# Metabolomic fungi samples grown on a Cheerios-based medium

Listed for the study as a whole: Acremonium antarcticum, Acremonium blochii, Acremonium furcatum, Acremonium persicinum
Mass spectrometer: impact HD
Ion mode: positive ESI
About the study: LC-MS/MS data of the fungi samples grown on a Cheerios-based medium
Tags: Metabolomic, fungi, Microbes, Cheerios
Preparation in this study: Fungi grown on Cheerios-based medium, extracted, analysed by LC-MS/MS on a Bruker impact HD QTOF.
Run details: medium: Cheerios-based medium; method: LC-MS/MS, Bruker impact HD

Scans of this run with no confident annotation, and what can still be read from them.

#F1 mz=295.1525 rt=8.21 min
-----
#1 97.103 = 0.08
#2 123.042 = 0.23
#3 125.022 = 0.10 "C4H6NaO3+"
#4 164.110 = 0.13
#5 165.091 = 0.08 "C10H13O2+"
#6 179.068 = 0.38 "C8H12NaO3+"
#7 180.072 = 0.08
#8 181.084 = 0.09 "C8H14NaO3+"
#9 195.101 = 0.27 "C9H16NaO3+"
#10 207.098 = 0.09
#11 221.116 = 0.09 "C11H18NaO3+ loss of C3H6O2"
#12 235.090 = 0.13
#13 235.130 = 0.18
#14 237.111 = 1.00 "C11H18NaO4+ loss of C3H6O"
#15 238.118 = 0.07
#16 293.136 = 0.21
#17 293.173 = 0.17
#18 295.150 = 0.33 "C14H24NaO5+ (precursor)"
-----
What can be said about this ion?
Best ion formula, uncertain: C14H24NaO5+.
Chance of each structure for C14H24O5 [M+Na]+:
  1,2-bis[(4S)-2,2-dimethyl-1,3-dioxolan-4-yl]but-3-en-2-ol, C=CC(O)(CC1COC(C)(C)O1)C1COC(C)(C)O1: 0.16
  other: 0.84

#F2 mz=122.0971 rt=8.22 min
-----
#1 77.042 = 0.03
#2 79.056 = 0.18
#3 80.055 = 0.03
#4 81.071 = 0.03 "C6H9+ loss of C2H3N"
#5 93.071 = 0.04 "C7H9+ loss of CH3N"
#6 95.052 = 0.04
#7 105.045 = 0.08
#8 106.065 = 0.32 "C7H8N+ loss of CH4"
#9 107.073 = 0.28 "C7H9N+•"
#10 120.082 = 0.16
#11 122.097 = 1.00 "C8H12N+ (precursor)"
-----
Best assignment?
C8H12N+; most likely C8H11N as [M+H]+. No structure assigned.
Chance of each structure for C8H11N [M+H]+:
  2,4,6-Trimethylpyridine, Cc1cc(C)nc(C)c1: 0.21
  3,5-Xylidine, Cc1cc(C)cc(N)c1: 0.04
  2,3-Xylidine, Cc1cccc(N)c1C: 0.03
  2,4-Dimethylaniline, Cc1ccc(N)c(C)c1: 0.03
  other: 0.69

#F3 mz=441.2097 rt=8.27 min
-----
#1 121.063 = 0.31 "C6H10NaO+"
#2 123.042 = 1.00
#3 137.058 = 0.25 "C6H10NaO2+"
#4 165.053 = 0.17 "C7H10NaO3+"
#5 179.066 = 0.19
#6 181.083 = 0.62
#7 183.064 = 0.30 "C7H12NaO4+"
#8 193.084 = 0.37 "C9H14NaO3+"
#9 195.100 = 0.17 "C9H16NaO3+"
#10 197.080 = 0.32
#11 209.082 = 0.26 "C11H13O4+"
#12 223.095 = 0.19 "C10H16NaO4+"
#13 237.109 = 0.66
#14 251.128 = 0.17 "C12H20NaO4+"
#15 255.121 = 0.23 "C11H20NaO5+"
#16 309.133 = 0.19 "C14H22NaO6+"
#17 311.148 = 0.24 "C14H24NaO6+"
#18 439.233 = 0.26
-----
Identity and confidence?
C20H34NaO9+; most likely C20H34O9 as [M+Na]+. No structure assigned. A better scan would help confirm this.

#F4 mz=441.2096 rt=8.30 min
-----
#1 121.063 = 0.36 "C6H10NaO+"
#2 123.041 = 1.00
#3 137.059 = 0.67 "C6H10NaO2+"
#4 179.106 = 0.40 "C9H16NaO2+"
#5 181.086 = 0.51
#6 183.062 = 0.45
#7 193.082 = 0.53
#8 197.080 = 0.48 "C8H14NaO4+"
#9 209.080 = 0.74 "C9H14NaO4+"
#10 211.094 = 0.35
#11 237.110 = 0.84 "C11H18NaO4+"
#12 251.127 = 0.39 "C12H20NaO4+"
#13 253.106 = 0.50 "C11H18NaO5+"
#14 255.120 = 0.67
#15 267.122 = 0.39 "C12H20NaO5+"
#16 311.147 = 0.52 "C14H24NaO6+"
#17 439.233 = 0.46
#18 441.209 = 0.34 "C20H34NaO9+ (precursor)"
-----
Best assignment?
C20H34NaO9+; most likely C20H34O9 as [M+Na]+. No structure assigned. A better scan would help confirm this.

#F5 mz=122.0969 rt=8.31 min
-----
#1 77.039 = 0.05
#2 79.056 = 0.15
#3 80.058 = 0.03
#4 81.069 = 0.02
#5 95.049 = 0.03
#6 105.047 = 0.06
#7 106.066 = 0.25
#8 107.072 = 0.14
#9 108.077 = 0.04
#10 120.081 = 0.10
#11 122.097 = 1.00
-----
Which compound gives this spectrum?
Ion formula C8H12N+; adduct and structure open. A better scan would help confirm this.

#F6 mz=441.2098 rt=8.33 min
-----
#1 121.064 = 0.29
#2 123.042 = 1.00
#3 137.057 = 0.48
#4 179.068 = 0.25 "C8H12NaO3+"
#5 179.103 = 0.31
#6 181.085 = 0.42 "C8H14NaO3+"
#7 193.083 = 0.28
#8 197.079 = 0.38 "C8H14NaO4+"
#9 209.080 = 0.44 "C9H14NaO4+"
#10 235.131 = 0.25 "C12H20NaO3+"
#11 237.111 = 0.50 "C11H18NaO4+"
#12 251.126 = 0.33 "C12H20NaO4+"
#13 253.141 = 0.23
#14 255.120 = 0.26 "C11H20NaO5+"
#15 267.121 = 0.26 "C12H20NaO5+"
#16 295.150 = 0.25
#17 311.151 = 0.29 "C16H23O6+"
#18 439.229 = 0.27
-----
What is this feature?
Best ion formula, uncertain: C20H34NaO9+. A better scan would help confirm this.

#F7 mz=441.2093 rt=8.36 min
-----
#1 123.042 = 1.00
#2 137.059 = 0.41 "C6H10NaO2+"
#3 179.067 = 0.16
#4 179.103 = 0.30
#5 181.082 = 0.26
#6 183.064 = 0.23 "C7H12NaO4+"
#7 193.084 = 0.32 "C9H14NaO3+"
#8 195.101 = 0.23 "C9H16NaO3+"
#9 197.078 = 0.20
#10 209.078 = 0.37
#11 235.130 = 0.17
#12 237.111 = 0.57 "C11H18NaO4+"
#13 237.145 = 0.24
#14 251.126 = 0.31 "C12H20NaO4+"
#15 255.122 = 0.43 "C11H20NaO5+"
#16 309.129 = 0.16
#17 311.147 = 0.36 "C14H24NaO6+"
#18 439.233 = 0.25
-----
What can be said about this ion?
Best ion formula, uncertain: C20H34NaO9+. A better scan would help confirm this.

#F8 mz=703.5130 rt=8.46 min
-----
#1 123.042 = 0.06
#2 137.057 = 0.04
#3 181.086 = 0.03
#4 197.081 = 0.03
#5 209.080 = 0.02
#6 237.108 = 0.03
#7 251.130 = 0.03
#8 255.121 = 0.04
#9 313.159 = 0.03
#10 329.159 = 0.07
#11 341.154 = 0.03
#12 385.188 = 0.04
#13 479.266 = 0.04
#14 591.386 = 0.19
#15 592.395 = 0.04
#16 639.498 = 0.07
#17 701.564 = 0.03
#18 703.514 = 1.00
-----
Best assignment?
Mass differences fit CH2O2 + H2O to 639.498.
